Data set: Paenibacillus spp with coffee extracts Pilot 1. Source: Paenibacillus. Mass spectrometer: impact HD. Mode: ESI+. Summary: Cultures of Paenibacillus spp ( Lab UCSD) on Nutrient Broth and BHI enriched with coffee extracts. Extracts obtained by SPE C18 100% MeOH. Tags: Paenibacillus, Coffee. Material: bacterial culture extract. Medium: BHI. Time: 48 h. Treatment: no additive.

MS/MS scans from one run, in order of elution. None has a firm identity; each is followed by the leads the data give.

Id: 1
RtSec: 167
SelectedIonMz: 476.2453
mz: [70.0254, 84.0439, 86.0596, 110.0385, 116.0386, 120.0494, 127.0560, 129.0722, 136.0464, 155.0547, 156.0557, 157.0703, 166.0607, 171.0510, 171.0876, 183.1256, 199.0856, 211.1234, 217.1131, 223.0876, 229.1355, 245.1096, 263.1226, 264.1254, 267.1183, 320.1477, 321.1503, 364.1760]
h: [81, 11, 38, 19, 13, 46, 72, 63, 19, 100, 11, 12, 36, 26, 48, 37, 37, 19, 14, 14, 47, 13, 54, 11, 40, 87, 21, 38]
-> Fragments with one fitting formula: 171.0876 C6H11N4O2+, 86.0596 C4H8NO+, 84.0439 C4H6NO+.

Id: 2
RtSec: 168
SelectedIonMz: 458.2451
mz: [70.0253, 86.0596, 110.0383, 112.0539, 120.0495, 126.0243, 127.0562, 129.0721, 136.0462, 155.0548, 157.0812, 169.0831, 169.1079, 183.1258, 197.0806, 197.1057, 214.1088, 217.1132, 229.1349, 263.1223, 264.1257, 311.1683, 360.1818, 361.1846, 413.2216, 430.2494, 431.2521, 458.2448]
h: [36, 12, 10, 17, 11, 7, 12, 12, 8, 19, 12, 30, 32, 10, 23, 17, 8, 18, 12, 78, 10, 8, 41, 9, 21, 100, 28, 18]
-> Mass differences fit CO to 430.2494, CH3NO to 413.2216. Fragments with one fitting formula: 169.1079 C7H13N4O+, 86.0596 C4H8NO+.

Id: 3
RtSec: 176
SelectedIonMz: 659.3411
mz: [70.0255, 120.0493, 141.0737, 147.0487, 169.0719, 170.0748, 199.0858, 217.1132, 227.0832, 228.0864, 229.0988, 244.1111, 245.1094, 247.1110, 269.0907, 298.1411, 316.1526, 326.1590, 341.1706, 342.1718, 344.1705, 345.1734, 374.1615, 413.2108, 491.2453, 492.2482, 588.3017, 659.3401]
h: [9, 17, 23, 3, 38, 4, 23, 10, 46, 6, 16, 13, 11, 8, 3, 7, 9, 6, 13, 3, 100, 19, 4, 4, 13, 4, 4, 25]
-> Best ion formula, uncertain: C32H47N6O9+. The call may need more than this one scan.
Candidates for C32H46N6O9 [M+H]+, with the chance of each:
  CC(N)C(=O)N1CCCC1C(=O)NC(Cc1ccccc1)C(=O)N1CCCC1C(=O)NC(CCC(=O)O)C(=O)NC(C(=O)O)C(C)C (in silico): 0.15
  something else: 0.85
Peak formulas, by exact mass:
  659.3401 precursor
  326.1590 C16H24NO6+
  247.1110 C18H15O+
  245.1094 C5H17N4O7+
  244.1111 C18H14N+
  199.0858 C12H11N2O+
  169.0719 C6H9N4O2+

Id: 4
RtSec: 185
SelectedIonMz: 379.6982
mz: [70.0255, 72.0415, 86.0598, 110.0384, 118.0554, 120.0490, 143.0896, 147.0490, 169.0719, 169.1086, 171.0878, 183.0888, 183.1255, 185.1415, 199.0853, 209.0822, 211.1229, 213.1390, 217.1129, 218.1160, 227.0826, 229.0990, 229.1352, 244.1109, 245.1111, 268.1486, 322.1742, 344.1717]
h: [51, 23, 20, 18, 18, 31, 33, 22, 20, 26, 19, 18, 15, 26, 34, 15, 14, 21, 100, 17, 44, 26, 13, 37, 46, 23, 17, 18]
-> Fragments with one fitting formula: 86.0598 C4H8NO+.

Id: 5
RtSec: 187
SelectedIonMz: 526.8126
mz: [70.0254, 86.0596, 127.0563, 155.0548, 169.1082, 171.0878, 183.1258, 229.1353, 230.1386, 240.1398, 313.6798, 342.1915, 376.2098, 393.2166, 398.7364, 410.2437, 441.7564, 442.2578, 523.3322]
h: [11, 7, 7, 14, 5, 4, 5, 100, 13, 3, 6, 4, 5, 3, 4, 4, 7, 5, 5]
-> Fragments with one fitting formula: 169.1082 C7H13N4O+, 86.0596 C4H8NO+.

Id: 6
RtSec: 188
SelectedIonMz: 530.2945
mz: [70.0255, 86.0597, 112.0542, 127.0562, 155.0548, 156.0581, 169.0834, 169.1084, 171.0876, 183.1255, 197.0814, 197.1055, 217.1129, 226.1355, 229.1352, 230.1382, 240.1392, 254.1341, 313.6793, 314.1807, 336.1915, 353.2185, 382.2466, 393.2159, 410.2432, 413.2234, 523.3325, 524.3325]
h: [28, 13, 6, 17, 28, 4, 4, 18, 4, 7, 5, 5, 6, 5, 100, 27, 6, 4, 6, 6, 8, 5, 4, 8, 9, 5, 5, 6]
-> Fragments with one fitting formula: 169.1084 C7H13N4O+, 86.0597 C4H8NO+.

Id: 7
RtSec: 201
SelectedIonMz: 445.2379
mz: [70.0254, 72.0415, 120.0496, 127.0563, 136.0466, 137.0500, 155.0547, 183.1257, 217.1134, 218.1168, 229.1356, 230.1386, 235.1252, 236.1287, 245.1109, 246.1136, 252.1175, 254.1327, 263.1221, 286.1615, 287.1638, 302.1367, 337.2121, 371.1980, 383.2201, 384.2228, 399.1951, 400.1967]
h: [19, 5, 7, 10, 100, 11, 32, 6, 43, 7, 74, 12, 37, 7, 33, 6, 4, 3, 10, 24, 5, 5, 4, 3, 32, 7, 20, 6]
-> Probably not a sample metabolite as such: magnesium adduct ion, MgC17H38N2O8Na+.

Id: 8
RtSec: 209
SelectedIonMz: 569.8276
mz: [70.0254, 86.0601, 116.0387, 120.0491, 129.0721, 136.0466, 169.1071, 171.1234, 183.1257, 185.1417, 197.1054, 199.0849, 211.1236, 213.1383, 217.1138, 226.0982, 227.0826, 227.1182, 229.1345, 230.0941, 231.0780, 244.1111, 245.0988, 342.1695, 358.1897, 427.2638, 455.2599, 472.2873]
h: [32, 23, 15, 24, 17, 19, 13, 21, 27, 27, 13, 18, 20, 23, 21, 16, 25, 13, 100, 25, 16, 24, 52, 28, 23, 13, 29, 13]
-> Fragments with one fitting formula: 171.1234 C7H15N4O+, 86.0601 C4H8NO+.

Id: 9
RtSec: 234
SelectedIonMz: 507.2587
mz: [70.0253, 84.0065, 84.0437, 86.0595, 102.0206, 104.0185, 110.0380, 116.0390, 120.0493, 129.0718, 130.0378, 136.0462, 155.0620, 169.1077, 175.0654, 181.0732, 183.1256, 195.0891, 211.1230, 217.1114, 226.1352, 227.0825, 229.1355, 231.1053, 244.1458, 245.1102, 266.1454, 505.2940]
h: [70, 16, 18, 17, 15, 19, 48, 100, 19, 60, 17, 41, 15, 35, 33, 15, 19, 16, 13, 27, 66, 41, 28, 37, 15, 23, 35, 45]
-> Fragments with one fitting formula: 169.1077 C7H13N4O+, 86.0595 C4H8NO+, 84.0437 C4H6NO+. Often a marker: 84.0437 (glutamate or glutamine fragment); isomers are possible.

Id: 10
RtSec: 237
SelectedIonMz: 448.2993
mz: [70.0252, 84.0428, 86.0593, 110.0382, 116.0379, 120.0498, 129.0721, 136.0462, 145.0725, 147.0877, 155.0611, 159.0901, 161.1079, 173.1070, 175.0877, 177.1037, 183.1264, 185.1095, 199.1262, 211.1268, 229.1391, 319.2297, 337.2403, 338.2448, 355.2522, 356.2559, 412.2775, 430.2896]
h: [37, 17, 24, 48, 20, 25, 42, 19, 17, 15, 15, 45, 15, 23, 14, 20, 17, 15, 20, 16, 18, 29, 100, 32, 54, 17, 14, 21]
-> Mass differences fit 2 H2O to 412.2775. Fragments with one fitting formula: 173.1070 C11H13N2+, 161.1079 C10H13N2+, 86.0593 C4H8NO+.

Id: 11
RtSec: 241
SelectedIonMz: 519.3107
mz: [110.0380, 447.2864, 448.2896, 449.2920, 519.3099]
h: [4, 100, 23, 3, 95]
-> Best ion formula, uncertain: C31H44NaO5+. This scan alone may not settle the call.
Peak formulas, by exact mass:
  519.3099 precursor
  447.2864 C28H40NaO3+ (C3H4O2 lost)

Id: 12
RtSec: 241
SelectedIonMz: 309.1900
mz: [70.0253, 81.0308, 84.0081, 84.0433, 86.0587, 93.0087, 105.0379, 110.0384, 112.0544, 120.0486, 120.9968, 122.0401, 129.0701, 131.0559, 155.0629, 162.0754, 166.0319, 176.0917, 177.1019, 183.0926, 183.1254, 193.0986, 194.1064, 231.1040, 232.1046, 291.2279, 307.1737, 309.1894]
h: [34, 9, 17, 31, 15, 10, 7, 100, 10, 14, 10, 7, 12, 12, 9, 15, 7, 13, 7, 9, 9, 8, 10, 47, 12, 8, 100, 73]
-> Fragments with one fitting formula: 84.0081 C3H2NO2+.

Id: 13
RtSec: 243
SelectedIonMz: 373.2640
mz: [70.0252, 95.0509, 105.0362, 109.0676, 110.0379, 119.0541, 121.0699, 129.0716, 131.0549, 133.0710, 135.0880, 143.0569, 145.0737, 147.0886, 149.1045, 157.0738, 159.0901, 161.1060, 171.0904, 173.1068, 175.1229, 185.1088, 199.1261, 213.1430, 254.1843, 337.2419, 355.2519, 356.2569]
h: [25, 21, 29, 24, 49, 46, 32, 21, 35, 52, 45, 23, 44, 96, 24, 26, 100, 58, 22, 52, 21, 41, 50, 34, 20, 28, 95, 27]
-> Mass differences fit H2O to 355.2519, 2 H2O to 337.2419. Fragments with one fitting formula: 173.1068 C11H13N2+.

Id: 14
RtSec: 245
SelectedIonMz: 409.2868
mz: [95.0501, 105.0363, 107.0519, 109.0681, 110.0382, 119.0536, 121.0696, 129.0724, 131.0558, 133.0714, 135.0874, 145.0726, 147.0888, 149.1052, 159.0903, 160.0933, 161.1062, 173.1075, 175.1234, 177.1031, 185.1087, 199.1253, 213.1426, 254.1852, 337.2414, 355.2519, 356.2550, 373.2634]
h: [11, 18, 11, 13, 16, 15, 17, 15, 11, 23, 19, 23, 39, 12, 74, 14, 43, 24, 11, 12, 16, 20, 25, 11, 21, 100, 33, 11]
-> Mass differences fit 2 H2O to 373.2634. Fragments with one fitting formula: 173.1075 C11H13N2+.

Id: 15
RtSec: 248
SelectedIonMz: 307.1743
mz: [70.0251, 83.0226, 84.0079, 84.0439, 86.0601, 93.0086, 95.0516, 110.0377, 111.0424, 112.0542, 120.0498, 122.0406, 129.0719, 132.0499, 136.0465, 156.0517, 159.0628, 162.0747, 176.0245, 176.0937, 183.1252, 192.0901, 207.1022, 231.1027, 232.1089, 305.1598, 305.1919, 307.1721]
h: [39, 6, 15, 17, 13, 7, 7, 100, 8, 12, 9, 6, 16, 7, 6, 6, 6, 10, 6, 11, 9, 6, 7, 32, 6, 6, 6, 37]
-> Fragments with one fitting formula: 86.0601 C4H8NO+, 84.0439 C4H6NO+, 84.0079 C3H2NO2+. Often a marker: 84.0439 (glutamate or glutamine fragment); isomers are possible.

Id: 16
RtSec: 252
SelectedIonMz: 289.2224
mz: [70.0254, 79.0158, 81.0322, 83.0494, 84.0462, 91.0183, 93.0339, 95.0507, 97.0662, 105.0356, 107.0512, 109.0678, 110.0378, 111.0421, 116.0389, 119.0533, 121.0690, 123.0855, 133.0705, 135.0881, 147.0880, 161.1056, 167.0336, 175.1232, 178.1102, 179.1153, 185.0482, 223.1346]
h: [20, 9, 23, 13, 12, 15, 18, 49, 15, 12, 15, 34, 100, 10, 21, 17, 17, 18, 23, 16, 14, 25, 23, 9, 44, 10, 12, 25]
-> Fragments with one fitting formula: 83.0494 C5H7O+.

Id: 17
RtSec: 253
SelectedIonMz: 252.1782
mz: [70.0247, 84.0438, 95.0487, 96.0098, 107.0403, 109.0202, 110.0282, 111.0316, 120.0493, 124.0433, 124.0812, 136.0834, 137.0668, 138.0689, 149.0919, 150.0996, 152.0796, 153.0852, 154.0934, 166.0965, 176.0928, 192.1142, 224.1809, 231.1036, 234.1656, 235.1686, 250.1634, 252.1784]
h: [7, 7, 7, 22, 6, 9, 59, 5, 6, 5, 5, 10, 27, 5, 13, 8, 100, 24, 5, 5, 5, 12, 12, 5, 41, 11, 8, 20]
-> No confident match or formula.

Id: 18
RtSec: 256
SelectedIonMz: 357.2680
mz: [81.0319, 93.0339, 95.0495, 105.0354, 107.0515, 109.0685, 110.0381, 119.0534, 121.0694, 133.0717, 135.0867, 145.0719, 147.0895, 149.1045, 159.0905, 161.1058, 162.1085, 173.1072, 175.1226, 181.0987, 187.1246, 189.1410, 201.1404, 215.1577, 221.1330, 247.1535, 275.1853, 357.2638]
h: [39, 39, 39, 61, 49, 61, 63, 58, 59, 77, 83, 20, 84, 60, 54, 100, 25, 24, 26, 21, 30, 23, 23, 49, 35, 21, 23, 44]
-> Fragments with one fitting formula: 95.0495 C6H7O+, 93.0339 C6H5O+.

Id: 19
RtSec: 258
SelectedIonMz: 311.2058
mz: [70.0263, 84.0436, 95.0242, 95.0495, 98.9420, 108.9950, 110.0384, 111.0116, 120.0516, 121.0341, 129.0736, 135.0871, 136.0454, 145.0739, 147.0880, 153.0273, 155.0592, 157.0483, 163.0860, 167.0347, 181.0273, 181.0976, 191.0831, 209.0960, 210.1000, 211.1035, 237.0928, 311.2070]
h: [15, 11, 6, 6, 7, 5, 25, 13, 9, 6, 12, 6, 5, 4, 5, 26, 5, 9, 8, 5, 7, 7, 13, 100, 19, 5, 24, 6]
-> Fragments with one fitting formula: 95.0495 C6H7O+, 95.0242 C4H3N2O+, 84.0436 C4H6NO+.
